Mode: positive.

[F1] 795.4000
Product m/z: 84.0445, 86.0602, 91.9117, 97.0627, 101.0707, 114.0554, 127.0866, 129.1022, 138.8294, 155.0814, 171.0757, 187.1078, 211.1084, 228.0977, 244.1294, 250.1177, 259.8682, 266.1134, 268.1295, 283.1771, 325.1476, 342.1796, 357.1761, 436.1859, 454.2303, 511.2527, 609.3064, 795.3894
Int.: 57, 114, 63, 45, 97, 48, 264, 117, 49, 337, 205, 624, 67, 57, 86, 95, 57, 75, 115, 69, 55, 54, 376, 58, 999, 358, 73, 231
ann: C4H6NO+, C4H8NO+, -, -, C4H9N2O+, C5H8NO2+, C6H11N2O+, C6H13N2O+, -, -, C7H11N2O3+, C8H15N2O3+, C10H15N2O3+, C9H14N3O4+, C10H18N3O4+, -, -, C12H16N3O4+, C12H18N3O4+, C13H23N4O3+, -, C15H20N9O+, -, -, -, -, -, -
-> Best ion formula, uncertain: C34H55N10O12+. (p = 0.59). RT = 1.6 min

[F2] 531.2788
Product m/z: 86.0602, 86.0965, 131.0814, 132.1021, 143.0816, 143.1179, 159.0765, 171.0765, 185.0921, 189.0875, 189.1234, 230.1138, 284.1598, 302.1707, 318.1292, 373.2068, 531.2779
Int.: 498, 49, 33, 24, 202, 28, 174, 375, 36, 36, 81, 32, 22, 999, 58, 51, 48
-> Small ions: 171.0765 C7H11N2O3+, 159.0765 C6H11N2O3+, 143.0816 C6H11N2O2+, 86.0602 C4H8NO+. Formula: undetermined. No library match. RT = 1.7 min

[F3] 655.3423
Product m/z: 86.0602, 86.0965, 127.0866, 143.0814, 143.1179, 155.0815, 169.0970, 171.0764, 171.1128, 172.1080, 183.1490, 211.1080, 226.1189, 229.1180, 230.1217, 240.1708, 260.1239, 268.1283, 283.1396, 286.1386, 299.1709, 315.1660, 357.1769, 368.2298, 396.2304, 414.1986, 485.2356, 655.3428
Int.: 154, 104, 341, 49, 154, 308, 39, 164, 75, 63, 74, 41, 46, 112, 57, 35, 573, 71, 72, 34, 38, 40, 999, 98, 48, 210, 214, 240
ann: C4H8NO+, C5H12N+, C6H11N2O+, C6H11N2O2+, C7H15N2O+, -, -, C7H11N2O3+, C8H15N2O2+, C7H14N3O2+, C10H19N2O+, C10H15N2O3+, C10H16N3O3+, C10H17N2O4+, -, -, C10H18N3O5+, -, -, -, -, -, -, C17H30N5O4+, -, C17H28N5O7+, C20H33N6O8+, precursor
-> Best ion formula, uncertain: C28H47N8O10+. (p = 0.58). RT = 1.7 min

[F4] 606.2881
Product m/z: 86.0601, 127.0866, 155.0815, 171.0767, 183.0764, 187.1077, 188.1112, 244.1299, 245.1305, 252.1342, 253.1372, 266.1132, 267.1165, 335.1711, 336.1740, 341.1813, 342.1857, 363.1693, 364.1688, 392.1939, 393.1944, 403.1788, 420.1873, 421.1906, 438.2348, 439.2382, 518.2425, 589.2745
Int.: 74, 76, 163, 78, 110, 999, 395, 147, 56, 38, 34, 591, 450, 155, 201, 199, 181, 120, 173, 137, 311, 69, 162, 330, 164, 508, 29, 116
ann: C4H8NO+, C6H11N2O+, -, C7H11N2O3+, C8H11N2O3+, C8H15N2O3+, -, -, -, -, -, C12H16N3O4+, C21H15+, -, -, -, -, -, -, C18H26N5O5+, -, -, C19H26N5O6+, C14H27N7O8+•, C20H32N5O6+, -, -, -
-> Likely formula C27H39N7O9 ([M+H]+, ion C27H40N7O9+). Likely class: Polypeptides. This scan alone may not settle the call. (p = 0.89). RT = 1.7 min.
Ranked candidates for C27H39N7O9 [M+H]+: 0.18 CC(NC(=O)C1CCCN1C(=O)CNC(=O)C1CCCN1C(=O)C1CCCN1C(=O)CNC(=O)C1CCC(=O)N1)C(=O)O (in silico); 0.82 not listed

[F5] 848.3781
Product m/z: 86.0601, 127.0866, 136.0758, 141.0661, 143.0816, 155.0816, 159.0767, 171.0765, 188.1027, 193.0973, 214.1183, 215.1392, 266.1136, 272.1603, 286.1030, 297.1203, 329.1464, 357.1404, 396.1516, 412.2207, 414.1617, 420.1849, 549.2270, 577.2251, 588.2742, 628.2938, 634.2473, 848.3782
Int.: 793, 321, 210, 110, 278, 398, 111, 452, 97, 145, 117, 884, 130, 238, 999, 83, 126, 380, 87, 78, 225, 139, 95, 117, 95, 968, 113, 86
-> Small ions: 171.0765 C7H11N2O3+, 159.0767 C6H11N2O3+, 143.0816 C6H11N2O2+, 141.0661 C6H9N2O2+, 136.0758 C8H10NO+, 127.0866 C6H11N2O+, 86.0601 C4H8NO+. Commonly read as 136.0758 (tyrosine immonium), though other structures fit. Formula: undetermined. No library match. RT = 1.9 min

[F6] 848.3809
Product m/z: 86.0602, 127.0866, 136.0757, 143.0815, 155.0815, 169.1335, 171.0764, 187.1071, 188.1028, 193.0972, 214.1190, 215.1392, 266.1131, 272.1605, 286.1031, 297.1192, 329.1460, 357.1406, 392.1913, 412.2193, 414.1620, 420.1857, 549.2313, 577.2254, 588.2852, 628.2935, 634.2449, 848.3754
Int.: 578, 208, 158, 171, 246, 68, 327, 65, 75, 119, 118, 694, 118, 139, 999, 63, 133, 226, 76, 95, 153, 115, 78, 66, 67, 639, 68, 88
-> Small ions: 171.0764 C7H11N2O3+, 169.1335 C9H17N2O+, 143.0815 C6H11N2O2+, 136.0757 C8H10NO+, 127.0866 C6H11N2O+, 86.0602 C4H8NO+. Commonly read as 136.0757 (tyrosine immonium), though other structures fit. Formula: undetermined. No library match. RT = 1.9 min

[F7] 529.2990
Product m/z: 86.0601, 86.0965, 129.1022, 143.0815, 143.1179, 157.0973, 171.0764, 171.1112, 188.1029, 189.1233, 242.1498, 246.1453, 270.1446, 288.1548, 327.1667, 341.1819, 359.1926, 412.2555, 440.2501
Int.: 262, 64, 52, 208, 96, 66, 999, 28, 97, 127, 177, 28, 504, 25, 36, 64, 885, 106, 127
ann: C4H8NO+, C5H12N+, C6H13N2O+, C6H11N2O2+, C7H15N2O+, C7H13N2O2+, C7H11N2O3+, -, C7H14N3O3+, C8H17N2O3+, C11H20N3O3+, -, C12H20N3O4+, -, -, C15H25N4O5+, C15H27N4O6+, C19H34N5O5+, C20H34N5O6+ loss of C3H7NO2
-> Likely formula C23H40N6O8 ([M+H]+, ion C23H41N6O8+). Likely class: Carboxylic acids and derivatives. (p = 0.88). RT = 2.0 min

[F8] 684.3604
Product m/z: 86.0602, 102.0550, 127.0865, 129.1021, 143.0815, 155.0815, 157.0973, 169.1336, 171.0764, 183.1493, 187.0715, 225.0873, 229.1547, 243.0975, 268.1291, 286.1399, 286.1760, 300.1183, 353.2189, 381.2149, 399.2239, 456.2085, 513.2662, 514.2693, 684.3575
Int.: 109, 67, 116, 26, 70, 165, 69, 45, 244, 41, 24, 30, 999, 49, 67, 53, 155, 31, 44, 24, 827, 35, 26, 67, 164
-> Small ions: 171.0764 C7H11N2O3+, 157.0973 C7H13N2O2+, 143.0815 C6H11N2O2+, 127.0865 C6H11N2O+, 102.0550 C4H8NO2+, 86.0602 C4H8NO+. Formula candidates: C35H50N5O9+ (100% of fragment height). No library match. RT = 2.0 min

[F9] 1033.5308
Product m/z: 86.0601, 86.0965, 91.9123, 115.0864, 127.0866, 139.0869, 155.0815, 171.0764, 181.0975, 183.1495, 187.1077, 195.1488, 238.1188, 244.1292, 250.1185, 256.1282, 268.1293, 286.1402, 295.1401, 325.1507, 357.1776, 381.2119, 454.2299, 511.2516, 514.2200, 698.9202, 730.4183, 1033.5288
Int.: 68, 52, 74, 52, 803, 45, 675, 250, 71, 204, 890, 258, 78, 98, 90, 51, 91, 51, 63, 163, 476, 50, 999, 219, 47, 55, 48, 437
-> Small ions: 171.0764 C7H11N2O3+, 127.0866 C6H11N2O+, 115.0864 C5H11N2O+, 86.0965 C5H12N+, 86.0601 C4H8NO+. Formula: undetermined. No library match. RT = 2.1 min

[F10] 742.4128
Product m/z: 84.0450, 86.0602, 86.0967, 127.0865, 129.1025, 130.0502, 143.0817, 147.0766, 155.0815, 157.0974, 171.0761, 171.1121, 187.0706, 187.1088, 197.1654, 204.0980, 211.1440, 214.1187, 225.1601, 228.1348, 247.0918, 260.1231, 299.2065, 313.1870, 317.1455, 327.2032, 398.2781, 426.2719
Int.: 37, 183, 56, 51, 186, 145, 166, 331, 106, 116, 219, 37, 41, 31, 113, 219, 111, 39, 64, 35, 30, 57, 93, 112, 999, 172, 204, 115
ann: -, C4H8NO+, C5H12N+, C6H11N2O+, C6H13N2O+, C5H8NO3+, C6H11N2O2+, C5H11N2O3+, -, C7H13N2O2+, C7H11N2O3+, -, C7H11N2O4+, -, C11H21N2O+, C7H14N3O4+, C11H19N2O2+, -, C12H21N2O2+, -, -, -, -, C14H25N4O4+, C12H21N4O6+, -, C20H32N9+, -
-> Best ion formula, uncertain: C32H56N9O11+. (p = 0.78). RT = 2.1 min

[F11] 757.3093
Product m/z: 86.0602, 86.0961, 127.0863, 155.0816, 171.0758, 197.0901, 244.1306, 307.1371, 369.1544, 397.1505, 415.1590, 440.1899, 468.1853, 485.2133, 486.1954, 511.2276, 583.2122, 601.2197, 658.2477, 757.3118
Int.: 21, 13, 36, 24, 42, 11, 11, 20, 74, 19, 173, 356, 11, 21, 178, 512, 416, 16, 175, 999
ann: C4H8NO+, -, C6H11N2O+, -, C7H11N2O3+, -, -, -, -, -, -, -, -, -, -, -, -, -, C29H36N7O11+ loss of C3H10NNaO, precursor
-> Best ion formula, uncertain: C32H46N8NaO12+. (p = 0.51). RT = 2.2 min

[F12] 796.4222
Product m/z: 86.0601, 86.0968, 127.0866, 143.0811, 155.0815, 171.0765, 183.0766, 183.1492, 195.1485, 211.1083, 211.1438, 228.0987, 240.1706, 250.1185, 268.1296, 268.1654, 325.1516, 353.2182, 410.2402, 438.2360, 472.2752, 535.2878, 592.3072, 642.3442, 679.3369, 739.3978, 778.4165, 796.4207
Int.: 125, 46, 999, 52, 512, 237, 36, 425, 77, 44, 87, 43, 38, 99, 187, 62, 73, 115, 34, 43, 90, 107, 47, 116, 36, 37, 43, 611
ann: C4H8NO+, C5H12N+, C6H11N2O+, C6H11N2O2+, -, C7H11N2O3+, -, C10H19N2O+, C11H19N2O+, C10H15N2O3+, C11H19N2O2+, -, -, C12H16N3O3+, C12H18N3O4+, C13H22N3O3+, -, -, -, -, -, -, -, -, -, -, -, precursor
-> Likely formula C35H57N9O12 ([M+H]+, ion C35H58N9O12+). Likely class: Polypeptides. (p = 0.89). RT = 2.2 min

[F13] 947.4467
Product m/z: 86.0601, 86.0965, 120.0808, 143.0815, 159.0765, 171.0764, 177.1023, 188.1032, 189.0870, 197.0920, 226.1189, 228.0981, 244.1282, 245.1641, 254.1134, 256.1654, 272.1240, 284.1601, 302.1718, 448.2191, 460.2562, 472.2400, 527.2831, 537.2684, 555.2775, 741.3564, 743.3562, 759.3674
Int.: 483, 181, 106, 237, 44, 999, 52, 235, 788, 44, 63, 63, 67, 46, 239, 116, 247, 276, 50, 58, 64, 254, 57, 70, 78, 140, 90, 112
ann: C4H8NO+, C5H12N+, C8H10N+, C6H11N2O2+, C6H11N2O3+, C7H11N2O3+, C10H13N2O+, C7H14N3O3+, C7H13N2O4+, C9H13N2O3+, C10H16N3O3+, C9H14N3O4+, -, C15H21N2O+, C11H16N3O4+, C12H22N3O3+, C11H18N3O5+, C13H22N3O4+, -, -, -, -, -, -, -, -, C31H51N8O13+, -
-> Tentatively CC(C)CC(NC(=O)CNC(=O)C1CC(O)CN1C(=O)C(NC(=O)CNC(=O)C1CC(O)CN1C(=O)C(Cc1ccccc1)NC(=O)CN)C(C)O)C(=O)N1CC(O)CC1C(=O)NCC(=O)O or a related isomer (C42H62N10O15, [M+H]+). Likely class: Carboxylic acids and derivatives. (p = 0.56). RT = 2.2 min.
Ranked candidates for C42H62N10O15 [M+H]+: 0.56 CC(C)CC(NC(=O)CNC(=O)C1CC(O)CN1C(=O)C(NC(=O)CNC(=O)C1CC(O)CN1C(=O)C(Cc1ccccc1)NC(=O)CN)C(C)O)C(=O)N1CC(O)CC1C(=O)NCC(=O)O; 0.44 not listed

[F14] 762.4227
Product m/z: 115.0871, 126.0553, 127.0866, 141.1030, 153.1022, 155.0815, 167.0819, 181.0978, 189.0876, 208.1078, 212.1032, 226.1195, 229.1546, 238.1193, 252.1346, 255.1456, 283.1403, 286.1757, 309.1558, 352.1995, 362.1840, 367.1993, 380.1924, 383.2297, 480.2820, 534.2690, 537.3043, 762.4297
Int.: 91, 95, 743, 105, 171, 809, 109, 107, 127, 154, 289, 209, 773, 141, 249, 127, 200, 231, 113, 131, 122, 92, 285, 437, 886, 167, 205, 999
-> Small ions: 167.0819 C8H11N2O2+, 153.1022 C8H13N2O+, 127.0866 C6H11N2O+, 126.0553 C6H8NO2+, 115.0871 C5H11N2O+. Formula: undetermined. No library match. RT = 2.2 min

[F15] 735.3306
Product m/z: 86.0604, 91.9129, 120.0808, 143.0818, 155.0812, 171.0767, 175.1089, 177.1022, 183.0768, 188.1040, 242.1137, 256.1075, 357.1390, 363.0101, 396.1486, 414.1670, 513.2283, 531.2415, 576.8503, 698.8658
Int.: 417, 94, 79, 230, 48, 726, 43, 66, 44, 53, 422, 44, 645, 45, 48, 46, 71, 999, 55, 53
ann: C4H8NO+, -, C8H10N+, C6H11N2O2+, -, C7H11N2O3+, -, C10H13N2O+, C8H11N2O3+, -, C10H16N3O4+, C14H14N3O2+, -, -, -, C21H24N3O6+, -, C21H35N6O10+, -, -
-> Likely formula C32H46N8O12 ([M+H]+, ion C32H47N8O12+). (p = 0.78). RT = 2.2 min.
Ranked candidates for C32H46N8O12 [M+H]+: 0.14 CC(NC(=O)CNC(=O)C1CC(O)CN1C(=O)C(Cc1ccccc1)NC(=O)CN)C(=O)NC(CC(=O)O)C(=O)NCC(=O)NC(C(=O)O)C(C)C (in silico); 0.86 not listed

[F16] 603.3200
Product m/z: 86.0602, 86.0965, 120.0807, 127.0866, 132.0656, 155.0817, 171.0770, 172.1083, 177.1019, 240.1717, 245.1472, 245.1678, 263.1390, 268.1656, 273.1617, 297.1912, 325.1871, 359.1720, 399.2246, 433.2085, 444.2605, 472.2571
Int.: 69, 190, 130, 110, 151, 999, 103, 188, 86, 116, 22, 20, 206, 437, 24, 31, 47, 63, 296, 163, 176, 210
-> Small ions: 172.1083 C7H14N3O2+, 171.0770 C7H11N2O3+, 132.0656 C5H10NO3+, 127.0866 C6H11N2O+, 120.0807 C8H10N+, 86.0965 C5H12N+, 86.0602 C4H8NO+. Commonly read as 86.0965 (leucine or isoleucine immonium), though other structures fit. Formula: undetermined. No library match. RT = 2.6 min

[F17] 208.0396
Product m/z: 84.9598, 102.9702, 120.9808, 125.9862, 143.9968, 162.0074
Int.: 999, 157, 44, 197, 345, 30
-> Probably not a sample metabolite as such: calcium adduct ion, CaC7H10N3O2+. (p = 0.80). RT = 3.5 min

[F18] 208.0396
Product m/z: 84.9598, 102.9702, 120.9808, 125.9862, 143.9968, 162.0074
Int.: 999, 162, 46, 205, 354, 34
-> Probably not a sample metabolite as such: calcium adduct ion, CaC7H10N3O2+. (p = 0.80). RT = 3.6 min

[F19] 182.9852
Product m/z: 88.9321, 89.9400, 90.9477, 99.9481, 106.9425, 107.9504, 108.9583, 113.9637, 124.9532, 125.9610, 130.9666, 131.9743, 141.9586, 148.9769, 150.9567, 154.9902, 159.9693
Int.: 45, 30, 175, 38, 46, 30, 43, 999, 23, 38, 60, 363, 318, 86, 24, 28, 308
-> Likely inorganic or metal-containing ion. (p = 0.80). RT = 3.7 min

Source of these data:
Species: Bacillus
Mass spectrometer: Q Exactive
Preparation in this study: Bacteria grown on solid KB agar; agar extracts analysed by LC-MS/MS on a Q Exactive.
Run details: time: 48 h
Title: Pseud Bac interaction
MassIVE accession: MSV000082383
